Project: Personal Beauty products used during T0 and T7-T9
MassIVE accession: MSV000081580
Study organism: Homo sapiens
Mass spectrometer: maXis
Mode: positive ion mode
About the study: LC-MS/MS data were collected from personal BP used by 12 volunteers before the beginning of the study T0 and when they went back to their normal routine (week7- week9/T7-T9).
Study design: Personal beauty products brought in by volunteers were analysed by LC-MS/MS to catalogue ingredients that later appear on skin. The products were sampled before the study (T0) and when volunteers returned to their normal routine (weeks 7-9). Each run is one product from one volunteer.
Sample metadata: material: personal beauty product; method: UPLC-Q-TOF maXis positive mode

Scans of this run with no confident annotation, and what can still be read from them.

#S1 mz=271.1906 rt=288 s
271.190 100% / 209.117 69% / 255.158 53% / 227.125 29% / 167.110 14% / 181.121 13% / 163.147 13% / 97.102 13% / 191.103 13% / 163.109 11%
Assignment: Best ion formula, uncertain: C15H27O4+. Confidence 0.66.
Chance of each structure for C15H26O4 [M+H]+: Ethylene brassylate, O=C1CCCCCCCCCCCC(=O)OCCO1, p=0.23; none of these, p=0.77
Fragment ions: 271.190: precursor; 255.158: C14H23O4+; 209.117: C12H17O3+; 181.121: C11H17O2+; 163.147: C12H19+; 97.102: C7H13+

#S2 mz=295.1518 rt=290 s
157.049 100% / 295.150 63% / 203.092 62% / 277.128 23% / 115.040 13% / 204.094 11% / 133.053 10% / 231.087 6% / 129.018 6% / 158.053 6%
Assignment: Best ion formula, uncertain: C14H24NaO5+. This ion alone may not settle the call. Confidence 0.79.
Fragment ions: 295.150: precursor; 203.092: C9H15O5+; 157.049: C7H9O4+; 129.018: C5H5O4+; 115.040: C5H7O3+

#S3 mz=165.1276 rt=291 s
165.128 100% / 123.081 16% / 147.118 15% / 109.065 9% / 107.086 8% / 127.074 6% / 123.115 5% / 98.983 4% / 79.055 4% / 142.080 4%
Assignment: C11H17O+; most likely C11H16O as [M+H]+. No structure assigned. Confidence 0.85.
Chance of each structure for C11H16O [M+H]+: Jasmone, CCC=CCC1=C(C)CCC1=O, p=0.26; 6,6-dimethyl-4,5,7,7a-tetrahydro-1H-inden-2-one, CC1(C)CCC2=CC(=O)CC2C1, p=0.11; 4-butylidene-2-methylcyclohexa-1,5-dien-1-ol, CCCC=C1C=CC(O)=C(C)C1, p=0.05; none of these, p=0.58
Fragment ions: 165.128: precursor; 147.118: C11H15+; 123.115: C9H15+; 123.081: C8H11O+; 109.065: C7H9O+; 107.086: C8H11+; 79.055: C6H7+
